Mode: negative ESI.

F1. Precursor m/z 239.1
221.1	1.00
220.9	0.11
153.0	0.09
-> Likely formula C8H16O8 ([M-H]-, ion C8H15O8-). A better scan would help confirm this. Observed at 13.7 min.
Possible structures for C8H16O8 [M-H]- (probability): 3,4,5,6,7,8-hexahydroxyoctanoic acid, O=C(O)CC(O)C(O)C(O)C(O)C(O)CO: 0.05; cyclooctane-1,2,3,4,5,6,7,8-octol, OC1C(O)C(O)C(O)C(O)C(O)C(O)C1O: 0.05; 2,4,5,6,7,8-hexahydroxyoctanoic acid, O=C(O)C(O)CC(O)C(O)C(O)C(O)CO (in silico): 0.03; other: 0.87

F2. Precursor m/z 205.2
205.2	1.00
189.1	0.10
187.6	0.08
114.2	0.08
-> The ion is C14H21O-. A better scan would help confirm this. Observed at 14.6 min.

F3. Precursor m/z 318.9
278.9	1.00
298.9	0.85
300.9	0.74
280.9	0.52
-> Reads as inorganic or metal-containing ion. A better scan would help confirm this. Observed at 11.6 min.

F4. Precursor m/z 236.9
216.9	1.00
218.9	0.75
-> Reads as inorganic or metal-containing ion. A better scan would help confirm this. Observed at 11.8 min.

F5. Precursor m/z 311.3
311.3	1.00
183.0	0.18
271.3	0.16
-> The ion is C20H39O2-. A better scan would help confirm this. Observed at 11.1 min.

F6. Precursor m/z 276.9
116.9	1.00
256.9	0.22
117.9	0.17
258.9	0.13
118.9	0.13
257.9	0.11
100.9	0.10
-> Reads as inorganic or metal-containing ion. A better scan would help confirm this. Observed at 11.7 min.

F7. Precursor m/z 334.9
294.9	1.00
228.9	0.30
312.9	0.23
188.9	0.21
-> Reads as inorganic or metal-containing ion. A better scan would help confirm this. Observed at 15.0 min.

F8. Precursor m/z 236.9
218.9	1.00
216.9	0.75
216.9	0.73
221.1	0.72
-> Reads as inorganic or metal-containing ion. A better scan would help confirm this. Observed at 11.8 min.

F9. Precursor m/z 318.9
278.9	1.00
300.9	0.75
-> Reads as inorganic or metal-containing ion. A better scan would help confirm this. Observed at 11.6 min.

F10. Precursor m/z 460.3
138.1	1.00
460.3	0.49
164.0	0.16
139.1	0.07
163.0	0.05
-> The ion is C28H46NO4-. A better scan would help confirm this. Observed at 11.3 min.
Possible structures for C28H47NO4 [M-H]- (probability): CC(=CCOC(=O)CCC1=C(C)C(O)=NC1=O)CCCC(C)CCCC(C)CCCC(C)C: 0.22; other: 0.78

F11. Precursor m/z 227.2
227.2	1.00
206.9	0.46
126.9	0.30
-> Tentative composition C14H27O2-. A better scan would help confirm this. Observed at 14.7 min.

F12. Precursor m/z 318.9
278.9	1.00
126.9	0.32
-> Reads as inorganic or metal-containing ion. A better scan would help confirm this. Observed at 11.6 min.

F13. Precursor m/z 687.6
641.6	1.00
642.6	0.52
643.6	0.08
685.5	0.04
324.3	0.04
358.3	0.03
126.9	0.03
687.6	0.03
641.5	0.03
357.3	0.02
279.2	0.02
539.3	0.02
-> Tentative composition C40H79O8-. A better scan would help confirm this. Observed at 11.1 min.

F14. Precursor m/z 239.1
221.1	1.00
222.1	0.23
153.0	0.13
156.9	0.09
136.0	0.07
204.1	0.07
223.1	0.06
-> Likely formula C8H16O8 ([M-H]-, ion C8H15O8-). A better scan would help confirm this. Observed at 13.7 min.

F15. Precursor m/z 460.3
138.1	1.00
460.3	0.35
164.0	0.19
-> The ion is C28H46NO4-. A better scan would help confirm this. Observed at 11.2 min.
Possible structures for C28H47NO4 [M-H]- (probability): CC(=CCOC(=O)CCC1=C(C)C(O)=NC1=O)CCCC(C)CCCC(C)CCCC(C)C: 0.22; other: 0.78

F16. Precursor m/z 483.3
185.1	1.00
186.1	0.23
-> The ion is C31H47O4-. A better scan would help confirm this. Observed at 11.3 min.

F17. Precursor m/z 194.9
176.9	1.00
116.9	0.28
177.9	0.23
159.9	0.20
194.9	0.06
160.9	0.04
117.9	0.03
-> Reads as inorganic or metal-containing ion. A better scan would help confirm this. Observed at 12.1 min.

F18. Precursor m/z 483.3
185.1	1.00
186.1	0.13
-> Likely formula C31H48O4 ([M-H]-, ion C31H47O4-). Class: Prenol lipids. A better scan would help confirm this. Observed at 11.1 min.

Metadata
Source: Asparagopsis taxiformis
MS platform: Bruker timsTOF
Preparation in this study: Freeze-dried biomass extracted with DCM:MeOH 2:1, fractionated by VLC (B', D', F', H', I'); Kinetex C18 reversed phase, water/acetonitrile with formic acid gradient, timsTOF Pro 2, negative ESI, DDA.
Study design: Seasonal survey of the red alga Asparagopsis taxiformis at Mediterranean sites, linking metabolite profiles to season and seawater temperature. Extracts of gametophytes were separated into crude and vacuum liquid chromatography fractions and profiled by LC-MS/MS.
Material: gametophyte thalli
Time: Fall
Sampling year: 2021
Extract: crude extract
Study: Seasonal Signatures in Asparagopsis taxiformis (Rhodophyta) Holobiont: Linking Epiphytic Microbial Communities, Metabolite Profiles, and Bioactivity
